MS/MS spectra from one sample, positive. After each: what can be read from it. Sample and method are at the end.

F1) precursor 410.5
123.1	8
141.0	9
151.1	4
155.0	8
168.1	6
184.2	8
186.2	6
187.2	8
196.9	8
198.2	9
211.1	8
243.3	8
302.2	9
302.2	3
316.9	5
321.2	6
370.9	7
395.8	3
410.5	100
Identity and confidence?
Tentative composition C28H60N+. A better scan would help confirm this. Eluted at 524 s.

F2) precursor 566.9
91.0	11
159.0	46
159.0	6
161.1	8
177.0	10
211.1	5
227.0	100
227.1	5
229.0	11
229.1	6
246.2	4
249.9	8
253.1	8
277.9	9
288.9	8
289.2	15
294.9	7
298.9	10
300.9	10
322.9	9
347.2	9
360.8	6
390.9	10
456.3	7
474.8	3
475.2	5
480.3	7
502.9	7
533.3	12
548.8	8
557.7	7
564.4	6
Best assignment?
Likely inorganic or metal-containing ion. A better scan would help confirm this. Eluted at 566 s.

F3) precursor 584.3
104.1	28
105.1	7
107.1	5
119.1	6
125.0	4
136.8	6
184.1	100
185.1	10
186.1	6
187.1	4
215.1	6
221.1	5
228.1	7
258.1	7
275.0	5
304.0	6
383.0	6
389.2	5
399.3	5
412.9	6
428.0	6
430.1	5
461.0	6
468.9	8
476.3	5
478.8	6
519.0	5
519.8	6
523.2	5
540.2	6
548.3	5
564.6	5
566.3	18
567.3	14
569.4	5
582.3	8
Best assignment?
Tentative composition C30H51NO8P+. A better scan would help confirm this. Eluted at 326 s.

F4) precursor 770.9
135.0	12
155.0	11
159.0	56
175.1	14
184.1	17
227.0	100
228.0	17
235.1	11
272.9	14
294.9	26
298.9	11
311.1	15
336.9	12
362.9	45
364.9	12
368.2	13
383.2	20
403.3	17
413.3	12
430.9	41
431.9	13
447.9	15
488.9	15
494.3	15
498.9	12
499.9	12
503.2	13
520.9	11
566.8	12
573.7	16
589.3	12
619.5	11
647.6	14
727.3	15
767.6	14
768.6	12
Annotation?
Reads as salt cluster ion (C11H7O18F6Na10+). A better scan would help confirm this. Eluted at 582 s.

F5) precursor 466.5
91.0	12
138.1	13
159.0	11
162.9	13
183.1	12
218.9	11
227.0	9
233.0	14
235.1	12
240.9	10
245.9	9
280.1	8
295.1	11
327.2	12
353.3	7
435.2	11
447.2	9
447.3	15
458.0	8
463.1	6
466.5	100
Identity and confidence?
Tentative composition C32H68N+. A better scan would help confirm this. Eluted at 583 s.

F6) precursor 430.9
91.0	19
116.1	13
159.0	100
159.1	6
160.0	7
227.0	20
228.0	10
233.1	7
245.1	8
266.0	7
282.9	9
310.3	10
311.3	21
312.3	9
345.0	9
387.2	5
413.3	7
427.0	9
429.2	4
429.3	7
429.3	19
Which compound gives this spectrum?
Likely inorganic or metal-containing ion. A better scan would help confirm this. Eluted at 620 s.

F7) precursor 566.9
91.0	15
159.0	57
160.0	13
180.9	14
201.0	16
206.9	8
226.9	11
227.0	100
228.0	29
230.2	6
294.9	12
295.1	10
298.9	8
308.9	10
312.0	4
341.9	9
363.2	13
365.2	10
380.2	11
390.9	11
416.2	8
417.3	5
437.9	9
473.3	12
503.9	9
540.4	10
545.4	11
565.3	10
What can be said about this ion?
Likely inorganic or metal-containing ion. A better scan would help confirm this. Eluted at 564 s.

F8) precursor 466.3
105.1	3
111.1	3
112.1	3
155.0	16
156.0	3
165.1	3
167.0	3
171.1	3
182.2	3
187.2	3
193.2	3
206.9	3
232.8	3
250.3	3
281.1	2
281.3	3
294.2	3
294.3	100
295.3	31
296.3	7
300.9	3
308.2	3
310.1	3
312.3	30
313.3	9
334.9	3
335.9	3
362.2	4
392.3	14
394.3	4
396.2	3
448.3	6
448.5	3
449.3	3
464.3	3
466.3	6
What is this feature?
Likely formula C23H48NO6P ([M+H]+, ion C23H49NO6P+). A better scan would help confirm this. Eluted at 417 s.
Candidates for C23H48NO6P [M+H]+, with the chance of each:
  CCCCCCCCC=CCCCCCCCCNCCOP(=O)(O)OCC(O)CO (in silico): 7%
  not listed: 93%

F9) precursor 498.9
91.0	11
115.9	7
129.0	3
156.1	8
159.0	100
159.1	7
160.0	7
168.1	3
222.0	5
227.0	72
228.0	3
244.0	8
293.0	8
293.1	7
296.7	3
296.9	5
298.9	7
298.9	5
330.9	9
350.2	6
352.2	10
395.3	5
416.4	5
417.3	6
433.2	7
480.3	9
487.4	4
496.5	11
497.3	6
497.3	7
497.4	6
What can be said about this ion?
Likely inorganic or metal-containing ion. A better scan would help confirm this. Eluted at 614 s.

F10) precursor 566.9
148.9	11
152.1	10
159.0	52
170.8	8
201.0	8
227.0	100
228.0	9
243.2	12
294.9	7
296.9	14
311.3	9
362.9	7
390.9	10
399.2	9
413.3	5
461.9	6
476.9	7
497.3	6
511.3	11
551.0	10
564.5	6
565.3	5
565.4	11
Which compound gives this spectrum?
Likely inorganic or metal-containing ion. A better scan would help confirm this. Eluted at 562 s.

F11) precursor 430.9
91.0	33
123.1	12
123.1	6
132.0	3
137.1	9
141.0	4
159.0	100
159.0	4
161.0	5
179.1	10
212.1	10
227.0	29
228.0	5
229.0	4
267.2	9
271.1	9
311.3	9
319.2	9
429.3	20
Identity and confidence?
Likely inorganic or metal-containing ion. Eluted at 587 s.

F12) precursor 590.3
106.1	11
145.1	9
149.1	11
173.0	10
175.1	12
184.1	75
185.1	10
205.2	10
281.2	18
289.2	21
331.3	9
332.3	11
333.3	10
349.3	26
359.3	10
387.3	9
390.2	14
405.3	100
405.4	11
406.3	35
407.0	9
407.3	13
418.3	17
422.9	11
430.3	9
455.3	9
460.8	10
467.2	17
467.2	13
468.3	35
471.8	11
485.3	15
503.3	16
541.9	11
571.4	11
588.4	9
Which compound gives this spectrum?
Likely formula C28H48NO10P ([M+H]+, ion C28H49NO10P+). A better scan would help confirm this. Eluted at 330 s.
Candidates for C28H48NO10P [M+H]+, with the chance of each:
  CCCCCc1oc(C=CCCCCCCCCC(=O)OCC(O)COP(=O)(O)OCC(N)C(=O)O)c(C)c1C (in silico): 12%
  not listed: 88%

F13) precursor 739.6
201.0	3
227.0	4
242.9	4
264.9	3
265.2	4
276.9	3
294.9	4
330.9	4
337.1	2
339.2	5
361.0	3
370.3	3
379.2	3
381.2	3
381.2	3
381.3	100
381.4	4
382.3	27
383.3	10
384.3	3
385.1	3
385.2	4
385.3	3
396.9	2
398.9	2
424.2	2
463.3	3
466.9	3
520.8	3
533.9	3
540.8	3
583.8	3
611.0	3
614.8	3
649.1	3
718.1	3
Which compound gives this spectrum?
Tentative composition C42H84NaO8+. A better scan would help confirm this. Eluted at 511 s.

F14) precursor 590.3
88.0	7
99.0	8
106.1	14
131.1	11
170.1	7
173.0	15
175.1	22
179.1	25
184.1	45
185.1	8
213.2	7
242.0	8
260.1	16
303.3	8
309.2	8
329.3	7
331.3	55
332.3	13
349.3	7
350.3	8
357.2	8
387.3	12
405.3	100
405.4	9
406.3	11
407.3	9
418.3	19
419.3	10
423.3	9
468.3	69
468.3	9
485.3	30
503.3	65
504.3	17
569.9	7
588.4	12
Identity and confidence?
Likely formula C28H48NO10P ([M+H]+, ion C28H49NO10P+). Likely class: Glycerophospholipids. Eluted at 334 s.
Candidates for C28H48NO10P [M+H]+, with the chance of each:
  CCCCCc1oc(C=CCCCCCCCCC(=O)OCC(O)COP(=O)(O)OCC(N)C(=O)O)c(C)c1C (in silico): 17%
  not listed: 83%

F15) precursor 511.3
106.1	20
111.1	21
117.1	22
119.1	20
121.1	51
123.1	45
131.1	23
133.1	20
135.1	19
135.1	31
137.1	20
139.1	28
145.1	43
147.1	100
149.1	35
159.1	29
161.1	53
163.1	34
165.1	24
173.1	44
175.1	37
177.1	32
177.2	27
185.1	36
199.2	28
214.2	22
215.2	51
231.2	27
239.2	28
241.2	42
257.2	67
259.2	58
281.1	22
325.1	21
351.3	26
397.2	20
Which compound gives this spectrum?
Tentative composition C27H43O9+. A better scan would help confirm this. Eluted at 349 s.

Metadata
Source: Acropora yongei
Acquired on: maXis
Run details: extract: 70% methanol; material: coral tissue extract; method: C18 UPLC, positive ESI, maXis Q-TOF
Project: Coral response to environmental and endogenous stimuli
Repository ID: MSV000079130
